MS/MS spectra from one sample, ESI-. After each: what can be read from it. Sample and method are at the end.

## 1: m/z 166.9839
76.9704 | 43 <CHO2S-> / 86.0148 | 14 / 95.0136 | 15 / 148.9730 | 100 <C4H5O2S2-> / 166.9843 | 93 <precursor>
What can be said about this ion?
Best ion formula, uncertain: C4H7O3S2-. A better scan would help confirm this. Confidence 0.72. Eluted at 1015 s. CE 77.

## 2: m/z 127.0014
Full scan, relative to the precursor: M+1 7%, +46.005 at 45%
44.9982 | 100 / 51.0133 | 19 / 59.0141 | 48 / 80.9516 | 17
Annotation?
Reads as salt cluster ion (C3H4O4Na-). A better scan would help confirm this. Confidence 0.95. Eluted at 1015 s. CE 77.

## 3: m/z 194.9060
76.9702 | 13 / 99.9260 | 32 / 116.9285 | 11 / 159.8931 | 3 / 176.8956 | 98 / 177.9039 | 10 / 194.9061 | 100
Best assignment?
Reads as inorganic or metal-containing ion. Confidence 0.80. Eluted at 1016 s. CE 77.

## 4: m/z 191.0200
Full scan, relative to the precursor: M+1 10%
85.0295 | 53 <C4H5O2-> / 87.0088 | 95 <C3H3O3-> / 99.8687 | 45 / 111.0085 | 100 <C5H3O3-> / 145.8572 | 44
Identity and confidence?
Tentatively Citric acid, O=C(O)CC(O)(CC(=O)O)C(=O)O or a related isomer (C6H8O7, [M-H]-). Confidence 0.63. Eluted at 1016 s. CE 77.
Chance of each structure for C6H8O7 [M-H]-: Citric acid, O=C(O)CC(O)(CC(=O)O)C(=O)O: 0.48; 2-(dioxiran-3-ylmethyl)-2-hydroxybutanedioic acid, O=C(O)CC(O)(CC1OO1)C(=O)O: 0.12; Glucaro-1,4-lactone, O=C1OC(C(O)C(=O)O)C(O)C1O: 0.05; other: 0.35

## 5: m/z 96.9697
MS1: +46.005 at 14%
78.9593 | 100 <CClO2-> / 78.9655 | 13 / 86.9771 | 8 / 96.9697 | 39 <precursor>
What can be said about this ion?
Best ion formula, uncertain: CH2ClO3-. Confidence 0.89. Eluted at 1016 s. CE 77.
Chance of each structure for CH3ClO3 [M-H]-: chloromethanetriol, OC(O)(O)Cl: 0.28; other: 0.72

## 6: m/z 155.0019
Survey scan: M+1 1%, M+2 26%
55.0658 | 28 / 59.0139 | 30 <C2H3O2-> / 76.9703 | 100 <CHO2S->
Identity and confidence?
Best ion formula, uncertain: C3H7O5S-. Confidence 0.89. Eluted at 1017 s. CE 77.
Chance of each structure for C3H8O5S [M-H]-: methyl 2,2-dihydroxyethanesulfonate, COS(=O)(=O)CC(O)O: 0.14; 2-hydroxypropan-2-yl hydrogen sulfate, CC(C)(O)OS(=O)(=O)O: 0.04; other: 0.82

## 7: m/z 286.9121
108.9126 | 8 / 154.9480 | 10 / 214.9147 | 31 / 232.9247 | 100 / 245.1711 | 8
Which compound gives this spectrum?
Reads as inorganic or metal-containing ion. A better scan would help confirm this. Confidence 0.78. Eluted at 1017 s. CE 77.

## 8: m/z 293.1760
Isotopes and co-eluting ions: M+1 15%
145.1198 | 11 / 148.0551 | 10 / 166.1067 | 10 / 184.9104 | 12 / 192.1175 | 10 / 220.1469 | 54 <C14H20O2-•> / 221.1553 | 100 <C14H21O2-> / 236.1061 | 83 <C13H16O4-•> / 240.9466 | 12 / 274.8806 | 51 / 281.9142 | 9
Identity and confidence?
The ion is C17H25O4-. A better scan would help confirm this. Confidence 0.98. Eluted at 1017 s. CE 77.
Chance of each structure for C17H26O4 [M-H]-: Embelin, CCCCCCCC=CCCc1c(O)c(O)cc(O)c1O: 0.36; other: 0.64

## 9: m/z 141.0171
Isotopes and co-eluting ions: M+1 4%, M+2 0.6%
59.0139 | 100 <C2H3O2->
Which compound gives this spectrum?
Best ion formula, uncertain: C4H6NaO4-. Another ion of the same compound would help confirm this. Confidence 0.82. Eluted at 1017 s. CE 77.

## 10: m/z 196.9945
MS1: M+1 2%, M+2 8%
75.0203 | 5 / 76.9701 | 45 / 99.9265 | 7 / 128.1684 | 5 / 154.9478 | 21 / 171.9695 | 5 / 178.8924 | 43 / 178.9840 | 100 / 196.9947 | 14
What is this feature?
Reads as inorganic or metal-containing ion. Confidence 0.80. Eluted at 1017 s. CE 77.

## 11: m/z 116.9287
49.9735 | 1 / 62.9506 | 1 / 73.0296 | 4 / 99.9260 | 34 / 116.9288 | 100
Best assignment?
Reads as inorganic or metal-containing ion. Confidence 0.65. Eluted at 1018 s. CE 77.

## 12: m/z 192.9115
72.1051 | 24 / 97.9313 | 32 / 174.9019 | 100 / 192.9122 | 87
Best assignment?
Reads as inorganic or metal-containing ion. A better scan would help confirm this. Confidence 0.78. Eluted at 1018 s. CE 77.

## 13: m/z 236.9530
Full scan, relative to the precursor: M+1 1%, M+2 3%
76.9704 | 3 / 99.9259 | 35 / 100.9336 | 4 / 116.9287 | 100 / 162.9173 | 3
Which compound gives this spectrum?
Reads as inorganic or metal-containing ion. A better scan would help confirm this. Confidence 0.78. Eluted at 1019 s. CE 77.

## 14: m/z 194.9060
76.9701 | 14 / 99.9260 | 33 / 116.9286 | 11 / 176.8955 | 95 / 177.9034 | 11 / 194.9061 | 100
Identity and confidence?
Reads as inorganic or metal-containing ion. Confidence 0.80. Eluted at 1019 s. CE 77.

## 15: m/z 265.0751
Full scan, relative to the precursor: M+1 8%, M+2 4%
59.0140 | 100 <C2H3O2-> / 202.7613 | 24 / 238.7818 | 26
Which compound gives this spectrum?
Best ion formula, uncertain: C10H17O6S-. Confidence 0.62. Eluted at 1019 s. CE 77.

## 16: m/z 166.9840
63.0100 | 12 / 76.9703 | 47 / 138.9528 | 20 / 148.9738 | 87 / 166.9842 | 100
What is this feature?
Reads as inorganic or metal-containing ion. Confidence 0.80. Eluted at 1019 s. CE 77.

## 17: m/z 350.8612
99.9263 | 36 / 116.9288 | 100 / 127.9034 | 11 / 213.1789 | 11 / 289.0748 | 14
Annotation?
Reads as inorganic or metal-containing ion. Confidence 0.65. Eluted at 1019 s. CE 77.

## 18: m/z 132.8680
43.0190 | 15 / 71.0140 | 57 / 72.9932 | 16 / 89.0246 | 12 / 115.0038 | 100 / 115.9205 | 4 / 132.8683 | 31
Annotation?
Unknown. The spectrum may be mixed. Eluted at 1019 s. CE 77.

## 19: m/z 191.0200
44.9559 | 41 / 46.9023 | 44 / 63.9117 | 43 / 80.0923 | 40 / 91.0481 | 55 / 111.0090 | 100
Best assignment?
[M-H]- of C6H8O7; best candidate, uncertain: Citric acid, O=C(O)CC(O)(CC(=O)O)C(=O)O. Some main peaks are unassigned, so the spectrum may be mixed. Eluted at 1020 s. CE 77.

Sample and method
Organism or sample type: Escherichia coli
Mass spectrometer: Thermo Orbitrap Exploris 240
Strain: clinical isolate
Time: 4 h
Treatment: untreated growth control
Material: bacterial cell pellet
Dataset: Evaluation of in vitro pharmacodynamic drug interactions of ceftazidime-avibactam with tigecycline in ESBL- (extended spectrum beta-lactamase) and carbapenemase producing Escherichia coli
